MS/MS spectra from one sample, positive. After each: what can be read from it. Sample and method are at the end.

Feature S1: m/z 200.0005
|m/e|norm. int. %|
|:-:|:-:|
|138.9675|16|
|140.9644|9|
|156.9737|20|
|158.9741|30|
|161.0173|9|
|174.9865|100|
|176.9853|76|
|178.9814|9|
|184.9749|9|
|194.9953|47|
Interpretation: Reads as inorganic or metal-containing ion. Estimated probability 0.80. Retention time: 1.3 min.

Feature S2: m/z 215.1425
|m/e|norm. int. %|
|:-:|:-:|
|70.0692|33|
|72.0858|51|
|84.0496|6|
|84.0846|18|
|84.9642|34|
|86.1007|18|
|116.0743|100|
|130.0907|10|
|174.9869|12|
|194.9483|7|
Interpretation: Mass differences fit C5H7NO3 to 86.1007. Ion formula probably C10H19N2O3+. A better scan would help confirm this. Much of the strong signal is not assigned to this ion. Retention time: 0.9 min.

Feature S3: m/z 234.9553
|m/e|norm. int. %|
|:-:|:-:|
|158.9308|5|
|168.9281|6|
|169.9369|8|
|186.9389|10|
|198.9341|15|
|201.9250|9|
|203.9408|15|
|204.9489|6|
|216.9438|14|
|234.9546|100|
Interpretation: Reads as inorganic or metal-containing ion. Estimated probability 0.80. Retention time: 0.0 min.

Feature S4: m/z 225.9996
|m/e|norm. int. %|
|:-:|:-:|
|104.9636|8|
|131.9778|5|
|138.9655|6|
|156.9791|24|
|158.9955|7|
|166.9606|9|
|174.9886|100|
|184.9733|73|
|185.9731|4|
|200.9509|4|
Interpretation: Reads as inorganic or metal-containing ion. Estimated probability 0.80. Retention time: 0.2 min.

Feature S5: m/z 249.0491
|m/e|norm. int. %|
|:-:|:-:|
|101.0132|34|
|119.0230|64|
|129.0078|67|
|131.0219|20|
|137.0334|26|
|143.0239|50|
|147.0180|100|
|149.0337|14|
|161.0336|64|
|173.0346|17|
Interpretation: Reads as calcium adduct ion (CaC11H14N2Cl+). Estimated probability 0.58. Retention time: 0.3 min.

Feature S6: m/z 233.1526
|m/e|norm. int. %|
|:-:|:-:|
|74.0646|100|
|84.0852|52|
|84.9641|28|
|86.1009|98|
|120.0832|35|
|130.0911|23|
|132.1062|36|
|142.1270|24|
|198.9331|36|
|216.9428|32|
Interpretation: Ion formula C10H21N2O4+; adduct and structure open. A better scan would help confirm this. Much of the strong signal is not assigned to this ion. Retention time: 1.0 min.

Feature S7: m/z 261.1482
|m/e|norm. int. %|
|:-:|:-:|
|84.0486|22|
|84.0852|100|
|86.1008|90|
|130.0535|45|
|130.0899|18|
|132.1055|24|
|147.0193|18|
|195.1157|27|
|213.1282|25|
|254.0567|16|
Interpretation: Mass differences fit C5H7NO3 to 132.1055. Ion formula probably C11H21N2O5+. The call may need more than this one scan. Much of the strong signal is not assigned to this ion. Retention time: 0.5 min.

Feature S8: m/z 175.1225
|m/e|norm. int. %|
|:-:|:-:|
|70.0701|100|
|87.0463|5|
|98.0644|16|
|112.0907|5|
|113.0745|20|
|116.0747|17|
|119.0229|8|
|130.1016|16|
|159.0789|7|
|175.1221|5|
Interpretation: Mass differences fit CH3NO to 130.1016. Formula: undetermined. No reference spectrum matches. Retention time: 0.3 min.

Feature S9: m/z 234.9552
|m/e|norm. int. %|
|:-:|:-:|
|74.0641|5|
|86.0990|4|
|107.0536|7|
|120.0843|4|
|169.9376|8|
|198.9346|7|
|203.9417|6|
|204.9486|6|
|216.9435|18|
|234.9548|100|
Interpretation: Reads as inorganic or metal-containing ion. Estimated probability 0.80. Retention time: 1.5 min.

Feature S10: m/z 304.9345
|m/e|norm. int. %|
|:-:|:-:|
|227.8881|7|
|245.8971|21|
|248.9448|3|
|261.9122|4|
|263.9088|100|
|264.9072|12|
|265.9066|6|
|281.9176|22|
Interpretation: Reads as inorganic or metal-containing ion. Estimated probability 0.80. Retention time: 0.1 min.

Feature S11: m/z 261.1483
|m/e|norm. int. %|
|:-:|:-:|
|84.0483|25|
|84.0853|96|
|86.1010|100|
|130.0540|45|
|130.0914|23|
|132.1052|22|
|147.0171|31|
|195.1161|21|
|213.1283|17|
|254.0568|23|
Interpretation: Mass differences fit C5H7NO3 to 132.1052. Ion formula probably C11H21N2O5+. A better scan would help confirm this. Much of the strong signal is not assigned to this ion. Retention time: 0.6 min.

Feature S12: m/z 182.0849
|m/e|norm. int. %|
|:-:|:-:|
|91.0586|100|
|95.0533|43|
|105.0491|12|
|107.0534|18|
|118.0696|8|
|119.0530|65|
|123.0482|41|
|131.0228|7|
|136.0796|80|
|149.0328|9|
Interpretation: Mass differences fit CH2O2 to 136.0796, C2H5NO2 to 107.0534. Tentative formulas, best first: C6H16NO3S+ (64% of fragment height). The first would be C6H15NO3S as [M+H]+. Under C6H16NO3S+: main product ions: 136.0796 C5H14NOS+, 119.0530 C5H11OS+, 91.0586 C4H11S+. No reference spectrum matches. Retention time: 0.4 min.

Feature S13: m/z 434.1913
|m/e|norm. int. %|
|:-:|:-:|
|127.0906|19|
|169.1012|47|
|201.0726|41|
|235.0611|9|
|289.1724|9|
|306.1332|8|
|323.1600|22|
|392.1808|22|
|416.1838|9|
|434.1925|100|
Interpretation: Mass differences fit H2O to 416.1838, C2H2O to 392.1808. Assigned ions: 416.1838 C17H30N5O3S2+, 392.1808 C15H30N5O3S2+, 323.1600 C12H27N4O2S2+, 169.1012 C13H13+. Ion C17H32N5O4S2+, likely [M+H]+ of C17H31N5O4S2; structure open. Likely class: Carboxylic acids and derivatives. Estimated probability 0.84. Retention time: 1.0 min.

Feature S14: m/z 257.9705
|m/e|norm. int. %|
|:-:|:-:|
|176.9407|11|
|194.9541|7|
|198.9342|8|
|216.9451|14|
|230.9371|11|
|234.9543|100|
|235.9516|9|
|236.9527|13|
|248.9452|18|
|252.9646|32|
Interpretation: Reads as inorganic or metal-containing ion. Estimated probability 0.80. Retention time: 0.1 min.

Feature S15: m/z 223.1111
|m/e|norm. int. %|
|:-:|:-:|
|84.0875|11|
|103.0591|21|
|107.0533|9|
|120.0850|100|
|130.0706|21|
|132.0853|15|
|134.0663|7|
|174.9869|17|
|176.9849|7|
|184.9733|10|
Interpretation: Tentative formulas, best first: C8H19N2O3S+ (43% of fragment height). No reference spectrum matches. Retention time: 1.3 min.

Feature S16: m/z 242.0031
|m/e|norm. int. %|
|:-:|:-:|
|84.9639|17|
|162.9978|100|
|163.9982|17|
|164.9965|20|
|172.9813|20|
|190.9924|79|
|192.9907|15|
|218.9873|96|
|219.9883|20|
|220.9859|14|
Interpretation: Reads as inorganic or metal-containing ion. Estimated probability 0.80. Retention time: 0.3 min.

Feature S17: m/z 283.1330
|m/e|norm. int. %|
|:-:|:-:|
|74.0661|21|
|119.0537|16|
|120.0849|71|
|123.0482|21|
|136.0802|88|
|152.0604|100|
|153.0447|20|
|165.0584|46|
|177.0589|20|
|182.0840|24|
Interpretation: Ion formula probably C13H19N2O5+. Much of the strong signal is not assigned to this ion. Retention time: 0.8 min.

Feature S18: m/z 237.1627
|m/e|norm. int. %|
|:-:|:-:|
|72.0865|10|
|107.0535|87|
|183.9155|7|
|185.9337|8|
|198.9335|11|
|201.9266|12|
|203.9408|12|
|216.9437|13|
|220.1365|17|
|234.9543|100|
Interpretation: Mass differences fit NH3 to 220.1365. Ion formula probably C13H21N2O2+. The call may need more than this one scan. Much of the strong signal is not assigned to this ion. Retention time: 1.6 min.

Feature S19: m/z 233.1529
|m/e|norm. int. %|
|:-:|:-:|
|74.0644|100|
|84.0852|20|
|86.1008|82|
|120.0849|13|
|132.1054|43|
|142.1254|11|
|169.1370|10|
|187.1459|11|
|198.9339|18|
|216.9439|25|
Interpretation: Mass differences fit CH2O2 to 187.1459, CH2O2 + H2O to 169.1370. Ion C10H21N2O4+, likely [M+H]+ of C10H20N2O4; structure open. Much of the strong signal is not assigned to this ion. Retention time: 1.1 min.

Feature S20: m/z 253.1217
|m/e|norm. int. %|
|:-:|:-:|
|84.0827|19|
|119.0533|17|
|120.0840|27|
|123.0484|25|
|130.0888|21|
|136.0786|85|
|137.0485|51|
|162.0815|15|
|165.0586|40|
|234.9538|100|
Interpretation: Ion formula probably C12H17N2O4+. The call may need more than this one scan. Much of the strong signal is not assigned to this ion. Retention time: 0.7 min.

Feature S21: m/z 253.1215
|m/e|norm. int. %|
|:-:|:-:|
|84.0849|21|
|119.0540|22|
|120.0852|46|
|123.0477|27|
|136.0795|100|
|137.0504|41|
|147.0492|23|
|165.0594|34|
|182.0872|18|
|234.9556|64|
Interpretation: Ion formula probably C12H17N2O4+. The call may need more than this one scan. Much of the strong signal is not assigned to this ion. Retention time: 0.7 min.

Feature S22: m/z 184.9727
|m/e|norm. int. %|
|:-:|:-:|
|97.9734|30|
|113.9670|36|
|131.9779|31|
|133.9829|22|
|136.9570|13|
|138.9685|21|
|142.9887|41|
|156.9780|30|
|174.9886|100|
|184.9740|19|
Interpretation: Reads as inorganic or metal-containing ion. Estimated probability 0.80. Retention time: 0.2 min.

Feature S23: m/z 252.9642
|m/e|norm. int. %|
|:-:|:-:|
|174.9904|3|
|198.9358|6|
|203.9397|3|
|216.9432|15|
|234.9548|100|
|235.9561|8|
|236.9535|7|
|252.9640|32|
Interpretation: Reads as inorganic or metal-containing ion. Estimated probability 0.80. Retention time: 0.0 min.

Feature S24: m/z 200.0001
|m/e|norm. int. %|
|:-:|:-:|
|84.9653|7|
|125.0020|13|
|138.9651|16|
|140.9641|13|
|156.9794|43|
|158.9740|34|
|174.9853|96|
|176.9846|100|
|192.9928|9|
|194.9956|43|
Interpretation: Reads as inorganic or metal-containing ion. Estimated probability 0.80. Retention time: 0.1 min.

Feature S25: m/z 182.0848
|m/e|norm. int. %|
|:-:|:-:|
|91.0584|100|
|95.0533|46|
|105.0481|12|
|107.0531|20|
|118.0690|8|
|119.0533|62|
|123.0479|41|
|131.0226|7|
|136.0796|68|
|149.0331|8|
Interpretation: Mass differences fit CH2O2 to 136.0796, C2H5NO2 to 107.0531. Tentative formulas, best first: C6H16NO3S+ (64% of fragment height). The first would be C6H15NO3S as [M+H]+. Under C6H16NO3S+: peaks explained: 136.0796 C5H14NOS+, 91.0584 C4H11S+. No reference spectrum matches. Retention time: 0.5 min.

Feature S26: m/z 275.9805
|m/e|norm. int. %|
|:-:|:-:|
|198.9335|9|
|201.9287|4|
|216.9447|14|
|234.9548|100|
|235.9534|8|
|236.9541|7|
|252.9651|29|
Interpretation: Reads as inorganic or metal-containing ion. Estimated probability 0.80. Retention time: 0.1 min.

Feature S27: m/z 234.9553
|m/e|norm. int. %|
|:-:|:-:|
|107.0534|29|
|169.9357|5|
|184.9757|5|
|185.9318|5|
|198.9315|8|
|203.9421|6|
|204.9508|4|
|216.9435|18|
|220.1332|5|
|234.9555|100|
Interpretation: Reads as inorganic or metal-containing ion. Estimated probability 0.80. Retention time: 1.5 min.

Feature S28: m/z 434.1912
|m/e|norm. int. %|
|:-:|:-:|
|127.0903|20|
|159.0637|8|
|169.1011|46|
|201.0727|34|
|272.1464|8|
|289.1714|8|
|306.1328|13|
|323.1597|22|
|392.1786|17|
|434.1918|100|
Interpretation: Mass differences fit C2H2O to 392.1786. Peaks explained: 323.1597 C12H27N4O2S2+, 169.1011 C13H13+. Ion C17H32N5O4S2+, likely [M+H]+ of C17H31N5O4S2; structure open. Likely class: Carboxylic acids and derivatives. Estimated probability 0.84. Retention time: 0.9 min.

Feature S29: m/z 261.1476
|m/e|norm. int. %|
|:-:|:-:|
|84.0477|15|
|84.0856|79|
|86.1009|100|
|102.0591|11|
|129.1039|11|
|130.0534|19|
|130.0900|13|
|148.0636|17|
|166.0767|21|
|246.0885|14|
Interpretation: Mass differences fit C5H8O4 to 129.1039. Ion formula probably C11H21N2O5+. A better scan would help confirm this. Much of the strong signal is not assigned to this ion. Retention time: 0.7 min.

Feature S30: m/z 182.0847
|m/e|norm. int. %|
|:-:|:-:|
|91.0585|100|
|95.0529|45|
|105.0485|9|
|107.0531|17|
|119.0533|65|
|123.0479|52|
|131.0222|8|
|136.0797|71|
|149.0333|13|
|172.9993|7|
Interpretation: Mass differences fit CH2O2 to 136.0797, C2H5NO2 to 107.0531. Tentative formulas, best first: C6H16NO3S+ (54% of fragment height). The first would be C6H15NO3S as [M+H]+. Under C6H16NO3S+: main product ions: 136.0797 C5H14NOS+, 123.0479 C4H11O2S+, 119.0533 C5H11OS+, 107.0531 C4H11OS+, 91.0585 C4H11S+. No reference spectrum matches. Retention time: 0.4 min.

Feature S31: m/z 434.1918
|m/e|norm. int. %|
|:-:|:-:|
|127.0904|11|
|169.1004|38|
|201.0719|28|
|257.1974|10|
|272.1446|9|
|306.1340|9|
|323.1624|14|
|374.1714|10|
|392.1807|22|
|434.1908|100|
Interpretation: Mass differences fit C2H2O to 392.1807, C2H4O2 to 374.1714. Ion C17H32N5O4S2+, likely [M+H]+ of C17H31N5O4S2; structure open. A better scan would help confirm this. Estimated probability 0.80. Retention time: 0.8 min.

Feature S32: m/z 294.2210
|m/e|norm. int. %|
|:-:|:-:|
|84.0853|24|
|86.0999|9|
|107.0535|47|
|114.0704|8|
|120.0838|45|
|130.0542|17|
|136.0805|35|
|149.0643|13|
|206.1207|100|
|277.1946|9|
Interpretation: Ion formula probably C16H28N3O2+. Much of the strong signal is not assigned to this ion. Retention time: 1.0 min.

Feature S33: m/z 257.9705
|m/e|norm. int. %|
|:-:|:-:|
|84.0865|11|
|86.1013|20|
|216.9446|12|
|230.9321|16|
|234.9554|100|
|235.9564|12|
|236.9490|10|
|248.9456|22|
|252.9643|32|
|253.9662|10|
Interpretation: Reads as inorganic or metal-containing ion. Estimated probability 0.80. Retention time: 1.5 min.

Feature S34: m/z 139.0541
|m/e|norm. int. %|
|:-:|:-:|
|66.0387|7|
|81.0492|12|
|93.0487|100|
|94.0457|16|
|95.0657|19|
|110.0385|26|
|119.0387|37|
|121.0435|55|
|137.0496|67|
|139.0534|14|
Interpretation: Mass differences fit H2O to 121.0435, CH2O2 to 93.0487. Formula: undetermined. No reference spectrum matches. Retention time: 0.4 min.

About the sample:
Source: Mus musculus
MS platform: impact
Infection phase: post
Material: feces
Treatment: uninfected control
Latitude and longitude as deposited: 32.84 N, 117.26 W
Method: LC-MS C18 positive ESI, maXis Impact
Health: healthy
Time: day 14 post-infection
Extract: 50% methanol
Tags: Chagas, fecal, Trypanosoma cruzi
